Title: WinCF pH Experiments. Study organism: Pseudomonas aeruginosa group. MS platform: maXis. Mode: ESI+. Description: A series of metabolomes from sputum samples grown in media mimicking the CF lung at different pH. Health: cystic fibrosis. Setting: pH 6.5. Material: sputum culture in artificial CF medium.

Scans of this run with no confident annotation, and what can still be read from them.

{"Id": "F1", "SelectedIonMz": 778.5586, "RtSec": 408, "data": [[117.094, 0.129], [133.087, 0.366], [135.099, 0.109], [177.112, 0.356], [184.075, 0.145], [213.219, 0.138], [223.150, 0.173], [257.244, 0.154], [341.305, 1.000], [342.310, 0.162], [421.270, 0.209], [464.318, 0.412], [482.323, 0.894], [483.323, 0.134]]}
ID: C41H81NO10P+; most likely C41H80NO10P as [M+H]+. No structure assigned. Class: Glycerophospholipids. This scan alone may not settle the call. Estimated probability 0.76.
Annotated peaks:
  m/z 482.323 C23H49NO7P+
  m/z 421.270 C21H42O6P+
  m/z 341.305 C21H41O3+
  m/z 184.075 C12H10NO+

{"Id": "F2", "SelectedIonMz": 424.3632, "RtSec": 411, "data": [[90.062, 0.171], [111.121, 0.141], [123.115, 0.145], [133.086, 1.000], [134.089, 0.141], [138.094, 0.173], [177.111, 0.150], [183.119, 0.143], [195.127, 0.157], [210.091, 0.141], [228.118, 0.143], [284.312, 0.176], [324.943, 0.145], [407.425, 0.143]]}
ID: Likely Laureth-5, CCCCCCCCCCCCOCCOCCOCCOCCOCCO or a close isomer (C22H46O6, [M+NH4]+).

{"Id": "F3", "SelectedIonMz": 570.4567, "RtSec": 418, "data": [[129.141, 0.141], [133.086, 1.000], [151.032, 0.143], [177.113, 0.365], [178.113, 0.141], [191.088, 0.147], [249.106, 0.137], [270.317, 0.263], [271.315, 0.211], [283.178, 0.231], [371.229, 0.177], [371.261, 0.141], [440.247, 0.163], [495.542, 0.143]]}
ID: Tentative composition C29H64NO9+.

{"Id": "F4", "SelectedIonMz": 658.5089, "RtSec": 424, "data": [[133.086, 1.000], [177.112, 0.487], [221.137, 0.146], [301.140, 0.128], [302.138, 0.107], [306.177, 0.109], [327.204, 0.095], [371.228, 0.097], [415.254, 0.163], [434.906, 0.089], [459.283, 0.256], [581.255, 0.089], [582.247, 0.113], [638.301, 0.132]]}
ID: C33H72NO11+; most likely C33H68O11 as [M+NH4]+. No structure assigned. Estimated probability 0.75.
Annotated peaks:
  m/z 415.254 C18H39O10+
  m/z 371.228 C16H35O9+
  m/z 221.137 C10H21O5+
  m/z 177.112 C8H17O4+
  m/z 133.086 C6H13O3+
Possible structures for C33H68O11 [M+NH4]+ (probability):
  C13-Alcohol-10-ethoxylate, CCCCCCCCCCCCCOCCOCCOCCOCCOCCOCCOCCOCCOCCOCCO, p=19%
  other, p=81%

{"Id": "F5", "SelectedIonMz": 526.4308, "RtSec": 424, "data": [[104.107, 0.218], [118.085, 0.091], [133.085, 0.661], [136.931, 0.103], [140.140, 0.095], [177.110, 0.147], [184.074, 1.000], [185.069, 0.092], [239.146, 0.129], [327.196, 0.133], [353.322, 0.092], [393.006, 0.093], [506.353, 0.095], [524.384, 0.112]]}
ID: Low-mass fragments fit 118.085 C5H12NO2+, 104.107 C5H14NO+. Formula: undetermined. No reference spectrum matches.

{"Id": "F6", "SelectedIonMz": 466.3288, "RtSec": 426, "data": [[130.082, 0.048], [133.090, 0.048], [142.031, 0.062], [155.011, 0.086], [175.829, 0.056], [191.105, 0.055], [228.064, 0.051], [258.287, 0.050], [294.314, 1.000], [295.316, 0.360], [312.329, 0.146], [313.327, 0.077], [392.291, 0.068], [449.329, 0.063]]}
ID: Likely the lipid LPE O-18:1 (C23H48NO6P, [M+H]+). Estimated probability 0.75.
Annotated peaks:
  m/z 392.291 C20H43NO4P+
  m/z 294.314 C20H40N+
  m/z 155.011 C3H8O5P+

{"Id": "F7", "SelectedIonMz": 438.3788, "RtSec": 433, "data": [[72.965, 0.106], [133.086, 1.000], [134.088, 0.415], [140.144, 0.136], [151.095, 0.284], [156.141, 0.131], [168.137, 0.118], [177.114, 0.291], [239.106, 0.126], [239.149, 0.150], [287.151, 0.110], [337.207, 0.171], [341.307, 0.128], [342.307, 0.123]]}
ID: Low-mass fragments fit 140.144 C9H18N+. Formula: undetermined. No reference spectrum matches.

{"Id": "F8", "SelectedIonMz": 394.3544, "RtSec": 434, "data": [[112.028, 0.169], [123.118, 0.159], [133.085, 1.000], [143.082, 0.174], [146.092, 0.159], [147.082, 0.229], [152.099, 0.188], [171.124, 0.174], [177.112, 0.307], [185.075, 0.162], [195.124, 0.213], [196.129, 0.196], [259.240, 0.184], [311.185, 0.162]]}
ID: Tentative composition C21H48NO5+. This spectrum alone may not be enough to confirm it. Much of the strong signal is not assigned to this ion.

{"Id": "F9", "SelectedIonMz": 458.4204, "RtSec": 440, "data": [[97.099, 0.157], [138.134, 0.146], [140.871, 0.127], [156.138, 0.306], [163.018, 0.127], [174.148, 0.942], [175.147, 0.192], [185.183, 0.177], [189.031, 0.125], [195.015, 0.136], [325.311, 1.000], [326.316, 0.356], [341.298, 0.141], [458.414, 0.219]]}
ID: Tentative composition C27H56NO4+. Estimated probability 0.85.
Annotated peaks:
  m/z 325.311 C21H41O2+
  m/z 175.147 C13H19+
  m/z 174.148 C9H20NO2+
  m/z 156.138 C9H18NO+

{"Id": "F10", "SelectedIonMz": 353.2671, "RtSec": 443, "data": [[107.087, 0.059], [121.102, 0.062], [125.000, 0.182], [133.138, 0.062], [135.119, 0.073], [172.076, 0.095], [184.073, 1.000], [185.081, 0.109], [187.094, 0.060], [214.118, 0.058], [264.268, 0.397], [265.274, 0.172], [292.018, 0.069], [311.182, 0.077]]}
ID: Low-mass fragments fit 121.102 C9H13+. Formula: undetermined. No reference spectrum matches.

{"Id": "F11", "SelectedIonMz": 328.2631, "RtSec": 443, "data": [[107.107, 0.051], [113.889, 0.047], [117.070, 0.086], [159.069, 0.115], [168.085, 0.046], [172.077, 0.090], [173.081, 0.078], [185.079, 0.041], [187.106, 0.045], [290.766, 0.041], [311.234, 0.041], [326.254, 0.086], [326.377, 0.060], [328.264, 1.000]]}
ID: Low-mass fragments fit 117.070 C9H9+. Formula: undetermined. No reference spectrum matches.

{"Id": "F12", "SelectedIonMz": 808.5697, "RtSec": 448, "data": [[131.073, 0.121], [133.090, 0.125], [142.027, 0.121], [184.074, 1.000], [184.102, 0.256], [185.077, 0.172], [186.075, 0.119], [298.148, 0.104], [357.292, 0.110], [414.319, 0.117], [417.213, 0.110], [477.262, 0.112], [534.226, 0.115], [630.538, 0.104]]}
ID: C42H83NO11P+; most likely C42H82NO11P as [M+H]+. No structure assigned. Class: Glycerophospholipids. Estimated probability 0.80.
Annotated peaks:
  m/z 477.262 C23H42O8P+
  m/z 414.319 C23H44NO5+
  m/z 186.075 C8H12NO4+
  m/z 184.074 C12H10NO+
  m/z 142.027 C2H9NO4P+
  m/z 131.073 C9H9N+•
Possible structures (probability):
  CCCCCCCCCCCCCCCC(=O)OCC(COP(=O)([O-])OCC[N+](C)(C)C)OC(=O)CCCCCCCC1OOC(CCCCCCCC)O1 as [M+H]+, p=38%
  CCCCCCCCCCCCCCCC(=O)OCC(COP(=O)(O)OCC[N+](C)(C)C)OC(=O)CCCCCCCC1OOOC1CCCCCCCC as [M]+, p=6%
  other, p=56%

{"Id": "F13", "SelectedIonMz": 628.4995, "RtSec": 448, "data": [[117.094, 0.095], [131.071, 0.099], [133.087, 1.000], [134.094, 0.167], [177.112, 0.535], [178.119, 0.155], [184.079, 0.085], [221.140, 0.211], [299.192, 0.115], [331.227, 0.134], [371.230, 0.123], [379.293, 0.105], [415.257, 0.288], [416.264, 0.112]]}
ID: Tentative composition C32H70NO10+. Class: Organooxygen compounds. Estimated probability 0.75.
Annotated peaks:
  m/z 331.227 C21H31O3+
  m/z 221.140 C13H19NO2+•
  m/z 177.112 C8H17O4+
  m/z 133.087 C6H13O3+
  m/z 131.071 C6H11O3+

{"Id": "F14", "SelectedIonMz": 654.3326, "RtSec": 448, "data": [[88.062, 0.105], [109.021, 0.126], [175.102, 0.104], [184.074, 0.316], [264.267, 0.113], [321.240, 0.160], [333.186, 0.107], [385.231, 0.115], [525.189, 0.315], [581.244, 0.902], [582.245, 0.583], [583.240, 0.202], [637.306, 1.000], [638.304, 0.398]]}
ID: Tentative composition C33H54NO8P2+. This spectrum alone may not be enough to confirm it. Estimated probability 0.61.
Annotated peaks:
  m/z 637.306 C33H51O8P2+
  m/z 581.244 C29H43O8P2+
  m/z 333.186 C23H25O2+
  m/z 321.240 C20H33O3+
  m/z 264.267 C18H34N+
  m/z 184.074 C5H15NO4P+

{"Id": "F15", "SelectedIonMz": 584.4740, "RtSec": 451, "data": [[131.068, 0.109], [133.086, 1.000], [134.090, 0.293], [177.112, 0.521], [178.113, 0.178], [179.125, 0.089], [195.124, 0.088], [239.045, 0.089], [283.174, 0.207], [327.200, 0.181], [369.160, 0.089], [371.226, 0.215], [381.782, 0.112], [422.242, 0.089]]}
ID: [M+NH4]+ of C30H62O9; a weak lead is CCCCCCCCCCCCCCOCCOCCOCCOCCOCCOCCOCCOCCO or something close to it. Estimated probability 0.68.
Annotated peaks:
  m/z 371.226 C16H35O9+
  m/z 327.200 C14H31O8+
  m/z 283.174 C12H27O7+
  m/z 177.112 C8H17O4+
  m/z 133.086 C6H13O3+
Possible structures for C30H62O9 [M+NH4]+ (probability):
  CCCCCCCCCCCCCCOCCOCCOCCOCCOCCOCCOCCOCCO, p=68%
  other, p=32%

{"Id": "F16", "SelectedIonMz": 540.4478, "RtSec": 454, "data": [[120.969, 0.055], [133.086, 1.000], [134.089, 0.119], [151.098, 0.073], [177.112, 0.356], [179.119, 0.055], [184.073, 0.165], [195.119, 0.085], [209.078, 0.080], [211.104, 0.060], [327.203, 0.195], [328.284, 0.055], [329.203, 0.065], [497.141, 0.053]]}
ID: C28H62NO8+; most likely C28H58O8 as [M+NH4]+. No structure assigned. Class: Organooxygen compounds. Estimated probability 0.75.
Annotated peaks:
  m/z 184.073 C9H12O4+•
Possible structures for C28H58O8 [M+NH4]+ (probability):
  CCCCCCCCCCCCCCOCCOCCOCCOCCOCCOCCOCCO, p=44%
  other, p=56%

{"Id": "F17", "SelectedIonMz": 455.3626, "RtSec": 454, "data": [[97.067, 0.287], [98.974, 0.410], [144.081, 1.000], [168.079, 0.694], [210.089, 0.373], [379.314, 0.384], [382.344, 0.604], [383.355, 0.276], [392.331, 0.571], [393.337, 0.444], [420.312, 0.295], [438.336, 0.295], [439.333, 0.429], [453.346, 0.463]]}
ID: Tentative composition C29H47N2O2+. This scan alone may not settle the call.

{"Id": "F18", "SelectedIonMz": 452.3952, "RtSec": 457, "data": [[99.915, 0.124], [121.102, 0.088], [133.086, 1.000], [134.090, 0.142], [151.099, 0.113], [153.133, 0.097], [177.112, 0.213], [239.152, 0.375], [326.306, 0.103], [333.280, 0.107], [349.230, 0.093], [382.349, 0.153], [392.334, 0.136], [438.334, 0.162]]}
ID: Tentative composition C24H54NO6+. Estimated probability 0.64.
Annotated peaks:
  m/z 151.099 C9H13NO+•
  m/z 121.102 C9H13+
Possible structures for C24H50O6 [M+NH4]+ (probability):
  CCCCCCCCCCCCCCOCCOCCOCCOCCOCCO, p=37%
  CCCCCCCCOCCOCCOCCOCCOCCOCCCCCC, p=3%
  other, p=60%

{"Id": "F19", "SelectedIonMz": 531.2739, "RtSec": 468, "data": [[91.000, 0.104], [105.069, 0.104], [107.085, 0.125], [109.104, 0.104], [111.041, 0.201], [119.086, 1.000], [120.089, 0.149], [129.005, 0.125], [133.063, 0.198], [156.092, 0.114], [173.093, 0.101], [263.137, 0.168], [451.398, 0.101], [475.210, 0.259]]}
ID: Losses from the precursor: C4H8 to 475.210. Low-mass fragments fit 119.086 C9H11+, 107.085 C8H11+, 105.069 C8H9+. Formula: undetermined. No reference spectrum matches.

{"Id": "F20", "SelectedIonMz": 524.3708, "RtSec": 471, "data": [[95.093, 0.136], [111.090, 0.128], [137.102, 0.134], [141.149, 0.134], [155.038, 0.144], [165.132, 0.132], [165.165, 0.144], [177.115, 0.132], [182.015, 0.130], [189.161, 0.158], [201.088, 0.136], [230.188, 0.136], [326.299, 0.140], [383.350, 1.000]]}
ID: Tentative composition C26H55NO7P+.

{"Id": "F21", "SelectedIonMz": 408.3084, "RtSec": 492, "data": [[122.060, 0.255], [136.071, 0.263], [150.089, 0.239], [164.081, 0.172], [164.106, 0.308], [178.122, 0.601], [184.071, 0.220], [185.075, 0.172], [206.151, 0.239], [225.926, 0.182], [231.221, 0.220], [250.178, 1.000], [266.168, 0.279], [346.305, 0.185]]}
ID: Formula: undetermined. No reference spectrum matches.

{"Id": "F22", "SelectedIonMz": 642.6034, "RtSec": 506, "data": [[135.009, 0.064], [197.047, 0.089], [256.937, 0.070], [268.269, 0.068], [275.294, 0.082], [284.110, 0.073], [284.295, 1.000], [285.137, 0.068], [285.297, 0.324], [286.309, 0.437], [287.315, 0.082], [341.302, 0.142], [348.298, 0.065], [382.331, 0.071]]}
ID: Tentative composition C39H80NO5+. Estimated probability 0.89.
Annotated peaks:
  m/z 286.309 C18H40NO+
  m/z 284.295 C18H38NO+

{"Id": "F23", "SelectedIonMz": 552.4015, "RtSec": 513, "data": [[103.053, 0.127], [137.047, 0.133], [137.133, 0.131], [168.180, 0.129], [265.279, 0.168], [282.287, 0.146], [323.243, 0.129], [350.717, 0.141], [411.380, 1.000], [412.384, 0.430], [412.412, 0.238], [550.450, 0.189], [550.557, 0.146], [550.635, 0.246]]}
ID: Tentative composition C28H59NO7P+.

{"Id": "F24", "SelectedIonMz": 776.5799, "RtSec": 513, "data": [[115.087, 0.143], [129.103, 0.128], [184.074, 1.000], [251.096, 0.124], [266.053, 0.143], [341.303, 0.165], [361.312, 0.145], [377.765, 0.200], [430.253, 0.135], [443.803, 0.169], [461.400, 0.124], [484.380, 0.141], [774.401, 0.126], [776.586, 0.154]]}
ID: Tentative composition C42H83NO9P+. Class: Glycerophospholipids. Estimated probability 0.60.
Annotated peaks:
  m/z 776.586 precursor
  m/z 461.400 C30H53O3+
  m/z 341.303 C21H41O3+
  m/z 184.074 C5H15NO4P+

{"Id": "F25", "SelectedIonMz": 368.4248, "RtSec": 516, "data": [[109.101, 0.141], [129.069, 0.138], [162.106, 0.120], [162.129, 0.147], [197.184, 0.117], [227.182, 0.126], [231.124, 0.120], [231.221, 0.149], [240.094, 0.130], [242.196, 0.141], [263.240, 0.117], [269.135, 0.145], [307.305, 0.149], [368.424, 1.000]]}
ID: Tentative composition C25H54N+. Much of the strong signal is not assigned to this ion.

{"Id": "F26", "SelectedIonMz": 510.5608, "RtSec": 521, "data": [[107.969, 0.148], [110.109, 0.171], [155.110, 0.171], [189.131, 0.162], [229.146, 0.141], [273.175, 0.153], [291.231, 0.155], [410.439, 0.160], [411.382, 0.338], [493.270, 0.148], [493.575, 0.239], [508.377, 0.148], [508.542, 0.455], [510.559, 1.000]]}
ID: Tentative composition C34H72NO+. Much of the strong signal is not assigned to this ion.

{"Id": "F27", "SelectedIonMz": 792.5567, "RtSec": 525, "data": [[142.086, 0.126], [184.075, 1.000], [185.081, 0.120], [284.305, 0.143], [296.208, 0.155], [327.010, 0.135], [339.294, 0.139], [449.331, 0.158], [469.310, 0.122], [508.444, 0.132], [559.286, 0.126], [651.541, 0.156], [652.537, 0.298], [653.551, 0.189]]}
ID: Tentative composition C45H79NO8P+. Estimated probability 0.75.
Annotated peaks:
  m/z 653.551 C43H73O4+
  m/z 449.331 C30H43NO2+•
  m/z 184.075 C12H10NO+
  m/z 142.086 C7H12NO2+

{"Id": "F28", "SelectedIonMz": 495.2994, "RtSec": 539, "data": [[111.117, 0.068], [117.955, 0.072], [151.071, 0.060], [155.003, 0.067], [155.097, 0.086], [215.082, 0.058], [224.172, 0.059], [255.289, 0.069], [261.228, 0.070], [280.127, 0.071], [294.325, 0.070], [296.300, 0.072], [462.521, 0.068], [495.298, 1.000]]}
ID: The ion is C29H45NaO3P+. Another ion of the same compound would help confirm this.

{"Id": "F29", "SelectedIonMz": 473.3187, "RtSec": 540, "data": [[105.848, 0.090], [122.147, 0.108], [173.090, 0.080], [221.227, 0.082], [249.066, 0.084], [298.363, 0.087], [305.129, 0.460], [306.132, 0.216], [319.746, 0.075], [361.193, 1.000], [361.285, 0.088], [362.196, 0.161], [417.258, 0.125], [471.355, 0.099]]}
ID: C29H46O3P+; most likely C29H45O3P as [M+H]+. No structure assigned. Class: Benzene and substituted derivatives. This scan alone may not settle the call. Estimated probability 0.70.
Annotated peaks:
  m/z 361.193 C21H30O3P+
  m/z 305.129 C17H22O3P+
  m/z 249.066 C13H14O3P+
  m/z 221.227 C16H29+
Possible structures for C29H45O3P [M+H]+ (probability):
  bis(2,4-ditert-butylphenyl) methyl phosphite, COP(Oc1ccc(C(C)(C)C)cc1C(C)(C)C)Oc1ccc(C(C)(C)C)cc1C(C)(C)C, p=19%
  CC(C)(C)c1ccc(OP(C)(=O)Oc2ccc(C(C)(C)C)cc2C(C)(C)C)c(C(C)(C)C)c1, p=10%
  other, p=71%
